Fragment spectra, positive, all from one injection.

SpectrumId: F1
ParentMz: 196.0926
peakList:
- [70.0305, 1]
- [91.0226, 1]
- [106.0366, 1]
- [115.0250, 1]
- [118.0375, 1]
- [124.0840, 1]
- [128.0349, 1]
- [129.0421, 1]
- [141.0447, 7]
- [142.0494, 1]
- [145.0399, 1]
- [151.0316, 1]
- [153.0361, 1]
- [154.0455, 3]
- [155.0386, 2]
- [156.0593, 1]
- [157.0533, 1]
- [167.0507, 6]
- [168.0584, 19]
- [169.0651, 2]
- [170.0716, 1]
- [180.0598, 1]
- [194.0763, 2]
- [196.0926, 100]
Mass differences fit C3H6 to 154.0455. It comes off at 109 s.

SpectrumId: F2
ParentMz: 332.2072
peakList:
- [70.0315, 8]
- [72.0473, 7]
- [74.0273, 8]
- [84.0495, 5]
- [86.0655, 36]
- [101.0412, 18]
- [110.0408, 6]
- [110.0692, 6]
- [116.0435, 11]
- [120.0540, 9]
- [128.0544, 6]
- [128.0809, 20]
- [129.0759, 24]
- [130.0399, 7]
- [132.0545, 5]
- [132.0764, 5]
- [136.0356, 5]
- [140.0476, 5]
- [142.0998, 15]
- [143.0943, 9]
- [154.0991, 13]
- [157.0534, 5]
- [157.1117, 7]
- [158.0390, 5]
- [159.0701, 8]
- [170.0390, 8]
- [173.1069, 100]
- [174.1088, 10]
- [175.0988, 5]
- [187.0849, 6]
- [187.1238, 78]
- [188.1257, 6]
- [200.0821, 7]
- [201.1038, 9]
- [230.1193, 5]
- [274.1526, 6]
Low-mass fragments fit 173.1069 C11H13N2+, 130.0399 C7H4N3+. It comes off at 110 s.

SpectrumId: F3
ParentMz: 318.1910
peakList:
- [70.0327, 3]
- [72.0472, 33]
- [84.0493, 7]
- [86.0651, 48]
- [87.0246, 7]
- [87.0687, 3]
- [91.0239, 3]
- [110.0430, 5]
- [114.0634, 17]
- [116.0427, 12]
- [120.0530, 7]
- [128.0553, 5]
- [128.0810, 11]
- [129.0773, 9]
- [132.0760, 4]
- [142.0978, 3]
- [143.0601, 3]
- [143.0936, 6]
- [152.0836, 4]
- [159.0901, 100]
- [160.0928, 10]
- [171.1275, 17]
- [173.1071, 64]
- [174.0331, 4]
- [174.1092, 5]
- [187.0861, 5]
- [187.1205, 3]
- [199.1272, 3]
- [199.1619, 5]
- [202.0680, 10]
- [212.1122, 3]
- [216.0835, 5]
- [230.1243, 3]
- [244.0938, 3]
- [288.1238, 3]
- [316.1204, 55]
Low-mass fragments fit 173.1071 C11H13N2+, 128.0810 C5H10N3O+. It comes off at 111 s.

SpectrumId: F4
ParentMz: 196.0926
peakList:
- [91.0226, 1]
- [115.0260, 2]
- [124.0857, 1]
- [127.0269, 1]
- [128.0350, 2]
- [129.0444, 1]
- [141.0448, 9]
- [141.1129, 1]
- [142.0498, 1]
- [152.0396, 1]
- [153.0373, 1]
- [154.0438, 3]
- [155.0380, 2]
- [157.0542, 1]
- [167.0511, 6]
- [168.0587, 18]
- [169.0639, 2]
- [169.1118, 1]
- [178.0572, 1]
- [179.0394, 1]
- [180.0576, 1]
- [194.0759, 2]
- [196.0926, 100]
Unknown. It comes off at 111 s.

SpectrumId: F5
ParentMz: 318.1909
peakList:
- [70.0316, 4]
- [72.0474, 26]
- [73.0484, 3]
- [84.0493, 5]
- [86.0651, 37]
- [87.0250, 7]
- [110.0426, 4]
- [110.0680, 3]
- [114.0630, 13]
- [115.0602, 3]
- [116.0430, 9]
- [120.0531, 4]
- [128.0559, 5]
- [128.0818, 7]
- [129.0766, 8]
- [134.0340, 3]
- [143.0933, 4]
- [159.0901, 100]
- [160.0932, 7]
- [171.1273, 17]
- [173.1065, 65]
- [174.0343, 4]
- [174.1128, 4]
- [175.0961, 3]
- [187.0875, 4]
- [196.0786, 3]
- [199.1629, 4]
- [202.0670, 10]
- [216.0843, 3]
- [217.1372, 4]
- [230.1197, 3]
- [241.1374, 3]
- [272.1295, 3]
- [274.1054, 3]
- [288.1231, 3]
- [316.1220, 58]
Low-mass fragments fit 173.1065 C11H13N2+, 128.0818 C5H10N3O+. It comes off at 113 s.

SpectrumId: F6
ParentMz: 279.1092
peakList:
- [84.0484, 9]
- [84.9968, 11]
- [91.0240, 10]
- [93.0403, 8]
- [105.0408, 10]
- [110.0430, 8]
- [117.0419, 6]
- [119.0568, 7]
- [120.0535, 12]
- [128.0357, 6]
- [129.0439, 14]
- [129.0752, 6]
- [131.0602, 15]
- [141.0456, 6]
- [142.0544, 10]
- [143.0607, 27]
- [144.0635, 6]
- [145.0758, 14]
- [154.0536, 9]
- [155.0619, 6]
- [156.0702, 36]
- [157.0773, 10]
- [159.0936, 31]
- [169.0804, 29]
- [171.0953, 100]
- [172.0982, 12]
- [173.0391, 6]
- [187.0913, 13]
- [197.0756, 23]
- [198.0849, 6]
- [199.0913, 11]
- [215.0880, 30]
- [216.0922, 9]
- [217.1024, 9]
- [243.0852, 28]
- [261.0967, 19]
Low-mass fragments fit 145.0758 C9H9N2+, 143.0607 C9H7N2+, 131.0602 C8H7N2+, 129.0439 C8H5N2+. It comes off at 113 s.

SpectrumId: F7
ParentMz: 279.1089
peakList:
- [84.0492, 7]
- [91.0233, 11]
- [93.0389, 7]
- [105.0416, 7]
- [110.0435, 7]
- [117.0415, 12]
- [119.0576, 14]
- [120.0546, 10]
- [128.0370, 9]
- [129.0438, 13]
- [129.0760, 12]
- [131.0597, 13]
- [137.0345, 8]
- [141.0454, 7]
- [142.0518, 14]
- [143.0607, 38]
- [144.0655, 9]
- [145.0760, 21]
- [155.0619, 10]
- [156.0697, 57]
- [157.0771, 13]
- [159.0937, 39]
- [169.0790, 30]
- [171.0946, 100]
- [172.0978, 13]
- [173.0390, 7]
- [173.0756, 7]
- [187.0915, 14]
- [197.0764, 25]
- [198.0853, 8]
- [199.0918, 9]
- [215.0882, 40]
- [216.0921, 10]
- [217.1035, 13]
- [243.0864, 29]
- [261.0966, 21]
Mass differences fit H2O to 261.0966, 2 H2O to 243.0864. Low-mass fragments fit 145.0760 C9H9N2+, 143.0607 C9H7N2+, 131.0597 C8H7N2+. It comes off at 114 s.

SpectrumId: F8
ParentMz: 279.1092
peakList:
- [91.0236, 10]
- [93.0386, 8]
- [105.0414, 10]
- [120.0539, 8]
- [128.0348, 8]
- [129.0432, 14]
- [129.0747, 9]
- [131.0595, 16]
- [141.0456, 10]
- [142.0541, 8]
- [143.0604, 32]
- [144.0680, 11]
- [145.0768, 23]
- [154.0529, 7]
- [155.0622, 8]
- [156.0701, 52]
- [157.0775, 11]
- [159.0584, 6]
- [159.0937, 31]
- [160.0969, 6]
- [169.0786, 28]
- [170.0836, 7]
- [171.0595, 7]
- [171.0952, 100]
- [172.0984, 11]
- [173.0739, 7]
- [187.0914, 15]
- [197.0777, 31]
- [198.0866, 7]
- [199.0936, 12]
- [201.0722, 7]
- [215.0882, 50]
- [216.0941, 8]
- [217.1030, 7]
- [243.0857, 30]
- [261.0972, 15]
Mass differences fit H2O to 261.0972. Low-mass fragments fit 143.0604 C9H7N2+, 131.0595 C8H7N2+, 128.0348 C5H6NO3+. It comes off at 116 s.

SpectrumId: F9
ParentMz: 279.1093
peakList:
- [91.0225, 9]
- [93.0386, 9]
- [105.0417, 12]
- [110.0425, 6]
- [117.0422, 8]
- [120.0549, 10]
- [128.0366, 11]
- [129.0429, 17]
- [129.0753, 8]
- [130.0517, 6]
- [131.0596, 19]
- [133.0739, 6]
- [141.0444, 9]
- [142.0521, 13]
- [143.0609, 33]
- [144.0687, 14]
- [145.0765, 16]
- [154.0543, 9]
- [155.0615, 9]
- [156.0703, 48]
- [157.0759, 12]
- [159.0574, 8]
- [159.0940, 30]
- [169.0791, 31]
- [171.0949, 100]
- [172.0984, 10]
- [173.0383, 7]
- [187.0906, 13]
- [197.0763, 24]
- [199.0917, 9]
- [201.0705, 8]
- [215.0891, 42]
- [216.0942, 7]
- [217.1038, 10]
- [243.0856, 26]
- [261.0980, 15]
Mass differences fit H2O to 261.0980. Low-mass fragments fit 145.0765 C9H9N2+, 143.0609 C9H7N2+, 141.0444 C9H5N2+, 131.0596 C8H7N2+, 120.0549 C6H6N3+. It comes off at 117 s.

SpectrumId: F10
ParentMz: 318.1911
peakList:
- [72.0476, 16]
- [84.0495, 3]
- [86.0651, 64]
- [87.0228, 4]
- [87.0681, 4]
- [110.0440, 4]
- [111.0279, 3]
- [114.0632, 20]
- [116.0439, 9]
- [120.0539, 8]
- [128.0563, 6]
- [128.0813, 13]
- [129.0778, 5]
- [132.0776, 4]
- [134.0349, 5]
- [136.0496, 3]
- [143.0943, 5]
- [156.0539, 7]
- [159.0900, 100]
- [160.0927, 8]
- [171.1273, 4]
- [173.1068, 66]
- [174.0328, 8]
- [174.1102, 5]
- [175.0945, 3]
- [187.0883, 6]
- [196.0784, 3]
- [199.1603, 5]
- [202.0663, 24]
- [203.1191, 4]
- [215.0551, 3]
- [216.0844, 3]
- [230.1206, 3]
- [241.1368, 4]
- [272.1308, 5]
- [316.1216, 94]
Low-mass fragments fit 173.1068 C11H13N2+, 128.0813 C5H10N3O+. It comes off at 117 s.

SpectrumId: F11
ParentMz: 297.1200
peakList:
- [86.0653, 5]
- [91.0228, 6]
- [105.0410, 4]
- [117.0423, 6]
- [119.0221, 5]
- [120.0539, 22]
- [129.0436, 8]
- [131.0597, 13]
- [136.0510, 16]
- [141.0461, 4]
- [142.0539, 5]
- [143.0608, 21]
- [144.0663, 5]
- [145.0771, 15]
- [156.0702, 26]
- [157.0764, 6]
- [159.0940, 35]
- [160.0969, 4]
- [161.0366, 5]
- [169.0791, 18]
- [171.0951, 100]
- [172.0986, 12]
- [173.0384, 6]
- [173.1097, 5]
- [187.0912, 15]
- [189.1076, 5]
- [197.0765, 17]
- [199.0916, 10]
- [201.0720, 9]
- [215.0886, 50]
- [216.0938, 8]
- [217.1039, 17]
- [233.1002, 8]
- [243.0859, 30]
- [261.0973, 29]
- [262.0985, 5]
Mass differences fit 2 H2O to 261.0973. Low-mass fragments fit 143.0608 C9H7N2+, 131.0597 C8H7N2+. It comes off at 119 s.

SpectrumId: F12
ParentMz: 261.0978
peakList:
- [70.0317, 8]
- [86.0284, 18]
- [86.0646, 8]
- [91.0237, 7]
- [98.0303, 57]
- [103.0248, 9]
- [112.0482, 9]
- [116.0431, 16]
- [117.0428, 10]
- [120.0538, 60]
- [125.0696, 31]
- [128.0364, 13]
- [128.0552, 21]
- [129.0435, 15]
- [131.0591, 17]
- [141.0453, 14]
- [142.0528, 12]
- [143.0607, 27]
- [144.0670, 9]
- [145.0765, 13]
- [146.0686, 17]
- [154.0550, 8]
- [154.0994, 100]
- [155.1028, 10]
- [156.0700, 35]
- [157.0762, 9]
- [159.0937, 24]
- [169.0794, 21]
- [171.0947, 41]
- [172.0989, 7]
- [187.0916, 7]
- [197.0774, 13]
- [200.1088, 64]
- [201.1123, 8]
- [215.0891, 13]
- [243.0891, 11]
Low-mass fragments fit 145.0765 C9H9N2+, 143.0607 C9H7N2+. It comes off at 120 s.

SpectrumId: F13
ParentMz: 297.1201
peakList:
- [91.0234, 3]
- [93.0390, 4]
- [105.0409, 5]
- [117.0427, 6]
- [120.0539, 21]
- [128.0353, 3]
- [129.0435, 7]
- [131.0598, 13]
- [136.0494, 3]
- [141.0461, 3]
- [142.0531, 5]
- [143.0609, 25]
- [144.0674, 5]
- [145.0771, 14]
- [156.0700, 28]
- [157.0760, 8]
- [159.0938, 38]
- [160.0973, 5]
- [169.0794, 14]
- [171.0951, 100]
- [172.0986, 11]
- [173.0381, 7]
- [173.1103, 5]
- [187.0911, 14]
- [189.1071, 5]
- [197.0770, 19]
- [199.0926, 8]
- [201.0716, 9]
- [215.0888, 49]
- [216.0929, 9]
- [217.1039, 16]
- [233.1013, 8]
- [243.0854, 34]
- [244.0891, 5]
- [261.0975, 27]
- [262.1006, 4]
Mass differences fit 2 H2O to 261.0975. Low-mass fragments fit 131.0598 C8H7N2+. It comes off at 120 s.

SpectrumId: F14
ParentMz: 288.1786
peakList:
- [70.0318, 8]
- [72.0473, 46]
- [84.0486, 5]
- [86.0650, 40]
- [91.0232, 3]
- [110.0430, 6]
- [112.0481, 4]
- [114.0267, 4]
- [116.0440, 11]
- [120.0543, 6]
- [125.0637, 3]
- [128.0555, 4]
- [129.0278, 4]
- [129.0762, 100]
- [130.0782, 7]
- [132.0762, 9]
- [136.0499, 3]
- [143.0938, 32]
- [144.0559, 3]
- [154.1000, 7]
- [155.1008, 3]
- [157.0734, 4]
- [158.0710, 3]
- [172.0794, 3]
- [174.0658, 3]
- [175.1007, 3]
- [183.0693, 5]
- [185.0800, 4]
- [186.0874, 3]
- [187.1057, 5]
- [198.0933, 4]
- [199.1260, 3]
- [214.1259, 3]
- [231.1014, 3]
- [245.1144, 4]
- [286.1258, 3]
Reads as magnesium adduct ion (MgC13H28O5+). It comes off at 121 s.

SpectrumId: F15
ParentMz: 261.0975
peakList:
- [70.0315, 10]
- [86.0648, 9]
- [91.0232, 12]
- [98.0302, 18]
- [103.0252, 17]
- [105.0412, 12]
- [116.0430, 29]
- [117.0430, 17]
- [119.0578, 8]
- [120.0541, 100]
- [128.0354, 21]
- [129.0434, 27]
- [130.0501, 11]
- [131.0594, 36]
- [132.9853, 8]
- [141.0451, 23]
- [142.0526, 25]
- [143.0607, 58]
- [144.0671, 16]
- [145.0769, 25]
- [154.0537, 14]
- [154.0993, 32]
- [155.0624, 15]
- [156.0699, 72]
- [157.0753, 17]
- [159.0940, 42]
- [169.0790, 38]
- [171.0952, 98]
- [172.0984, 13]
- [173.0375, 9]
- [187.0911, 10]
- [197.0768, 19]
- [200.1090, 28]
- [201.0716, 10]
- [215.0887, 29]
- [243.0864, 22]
Mass differences fit H2O to 243.0864. Low-mass fragments fit 143.0607 C9H7N2+, 141.0451 C9H5N2+, 130.0501 C5H8NO3+. It comes off at 122 s.

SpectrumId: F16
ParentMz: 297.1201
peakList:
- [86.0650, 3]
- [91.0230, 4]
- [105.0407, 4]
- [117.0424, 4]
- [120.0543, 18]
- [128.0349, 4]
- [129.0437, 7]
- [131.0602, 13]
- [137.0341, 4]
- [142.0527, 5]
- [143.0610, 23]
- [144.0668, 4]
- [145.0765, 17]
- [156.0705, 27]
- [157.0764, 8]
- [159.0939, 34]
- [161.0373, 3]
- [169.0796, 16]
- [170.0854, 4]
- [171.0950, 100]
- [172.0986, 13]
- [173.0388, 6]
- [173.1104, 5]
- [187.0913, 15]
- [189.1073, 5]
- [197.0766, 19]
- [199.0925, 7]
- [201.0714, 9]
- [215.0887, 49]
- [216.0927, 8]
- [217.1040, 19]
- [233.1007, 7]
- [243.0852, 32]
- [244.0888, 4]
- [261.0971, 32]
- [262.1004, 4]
Mass differences fit 2 H2O to 261.0971. Low-mass fragments fit 145.0765 C9H9N2+, 131.0602 C8H7N2+. It comes off at 122 s.

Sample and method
Source: Amanita phalloides
Acquired on: impact HD
Material: mushroom fruiting body tissue
Setting: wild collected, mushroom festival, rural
Extract: methanol
Study: Mount Pisgah Mushrooms 2019 Samples
Repository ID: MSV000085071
